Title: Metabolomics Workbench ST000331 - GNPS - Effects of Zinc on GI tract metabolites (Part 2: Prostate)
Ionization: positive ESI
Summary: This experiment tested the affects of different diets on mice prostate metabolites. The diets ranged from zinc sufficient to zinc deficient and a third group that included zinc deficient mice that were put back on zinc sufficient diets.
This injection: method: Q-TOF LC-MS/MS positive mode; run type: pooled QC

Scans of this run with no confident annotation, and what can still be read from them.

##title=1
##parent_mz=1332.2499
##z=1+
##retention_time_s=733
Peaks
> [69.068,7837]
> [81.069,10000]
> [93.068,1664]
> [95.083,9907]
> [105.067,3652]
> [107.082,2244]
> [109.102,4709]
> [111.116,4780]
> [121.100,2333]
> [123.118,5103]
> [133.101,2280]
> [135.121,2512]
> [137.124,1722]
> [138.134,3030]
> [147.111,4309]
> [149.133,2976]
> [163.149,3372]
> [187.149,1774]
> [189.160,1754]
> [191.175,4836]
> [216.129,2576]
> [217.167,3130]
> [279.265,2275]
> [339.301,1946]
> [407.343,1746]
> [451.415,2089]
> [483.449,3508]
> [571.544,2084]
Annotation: No confident match or formula.

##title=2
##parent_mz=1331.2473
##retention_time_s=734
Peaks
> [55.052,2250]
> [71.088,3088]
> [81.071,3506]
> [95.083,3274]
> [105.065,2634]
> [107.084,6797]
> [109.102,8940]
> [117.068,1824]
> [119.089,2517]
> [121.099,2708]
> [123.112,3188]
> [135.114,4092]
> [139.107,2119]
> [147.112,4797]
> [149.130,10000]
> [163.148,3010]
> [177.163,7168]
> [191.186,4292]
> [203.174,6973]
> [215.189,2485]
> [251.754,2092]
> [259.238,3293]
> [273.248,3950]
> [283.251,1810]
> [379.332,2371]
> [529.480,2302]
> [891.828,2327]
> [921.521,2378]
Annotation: Unknown.

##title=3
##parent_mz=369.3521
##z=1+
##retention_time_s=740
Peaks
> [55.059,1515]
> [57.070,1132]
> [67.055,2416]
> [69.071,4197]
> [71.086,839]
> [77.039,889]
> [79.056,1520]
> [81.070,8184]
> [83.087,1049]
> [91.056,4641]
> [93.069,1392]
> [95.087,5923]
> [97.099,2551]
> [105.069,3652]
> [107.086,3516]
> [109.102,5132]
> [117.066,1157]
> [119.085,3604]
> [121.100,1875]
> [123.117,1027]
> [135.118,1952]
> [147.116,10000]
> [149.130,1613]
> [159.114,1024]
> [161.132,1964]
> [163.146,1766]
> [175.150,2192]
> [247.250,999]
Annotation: No annotation.

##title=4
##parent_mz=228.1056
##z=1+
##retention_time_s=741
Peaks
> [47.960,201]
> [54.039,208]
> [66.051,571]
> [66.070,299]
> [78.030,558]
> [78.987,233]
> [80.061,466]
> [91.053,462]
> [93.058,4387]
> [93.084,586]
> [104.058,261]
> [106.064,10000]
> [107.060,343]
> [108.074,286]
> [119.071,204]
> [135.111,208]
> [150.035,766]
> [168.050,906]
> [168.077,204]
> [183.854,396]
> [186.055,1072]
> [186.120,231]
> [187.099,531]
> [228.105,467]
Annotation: Tentative composition C11H18NO2S+. This spectrum alone may not be enough to confirm it.
Assigned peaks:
93.058 C6H7N+•
106.064 C7H8N+ loss of C4H10O2S
228.105 C11H18NO2S+ (precursor)

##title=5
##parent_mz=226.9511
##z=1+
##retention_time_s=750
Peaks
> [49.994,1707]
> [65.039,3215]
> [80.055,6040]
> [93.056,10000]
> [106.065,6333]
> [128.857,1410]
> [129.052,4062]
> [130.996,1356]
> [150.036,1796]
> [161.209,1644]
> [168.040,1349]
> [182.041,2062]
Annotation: Not annotated.

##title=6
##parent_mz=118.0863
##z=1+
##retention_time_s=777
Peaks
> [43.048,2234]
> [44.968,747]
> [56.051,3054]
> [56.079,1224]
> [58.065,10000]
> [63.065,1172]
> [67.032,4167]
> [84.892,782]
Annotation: Tentative composition C5H12NO2+.

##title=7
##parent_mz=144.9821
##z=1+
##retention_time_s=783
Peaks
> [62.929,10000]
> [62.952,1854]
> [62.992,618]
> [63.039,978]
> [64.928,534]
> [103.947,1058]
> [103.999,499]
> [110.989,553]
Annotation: Likely inorganic or metal-containing ion. This scan alone may not settle the call.

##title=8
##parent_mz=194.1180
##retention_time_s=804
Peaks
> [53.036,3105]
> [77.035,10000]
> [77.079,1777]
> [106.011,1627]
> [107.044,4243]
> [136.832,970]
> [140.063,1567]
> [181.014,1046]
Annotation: Tentative composition C11H16NO2+. Some main peaks are unassigned, so the spectrum may be mixed.

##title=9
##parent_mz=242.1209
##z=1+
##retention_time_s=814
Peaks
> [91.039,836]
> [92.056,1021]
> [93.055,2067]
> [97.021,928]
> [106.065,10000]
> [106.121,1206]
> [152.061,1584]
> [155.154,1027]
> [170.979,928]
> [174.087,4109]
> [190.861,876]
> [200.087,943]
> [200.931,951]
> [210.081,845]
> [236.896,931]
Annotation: Not annotated.

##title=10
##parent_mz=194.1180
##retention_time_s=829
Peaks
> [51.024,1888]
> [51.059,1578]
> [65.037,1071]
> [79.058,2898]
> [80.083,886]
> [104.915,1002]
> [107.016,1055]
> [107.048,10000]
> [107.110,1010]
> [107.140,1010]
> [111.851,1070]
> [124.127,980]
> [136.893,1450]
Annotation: The ion is C11H16NO2+.

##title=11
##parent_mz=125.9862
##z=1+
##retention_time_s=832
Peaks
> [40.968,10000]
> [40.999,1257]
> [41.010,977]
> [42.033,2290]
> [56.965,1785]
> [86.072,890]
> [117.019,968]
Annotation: Likely inorganic or metal-containing ion.
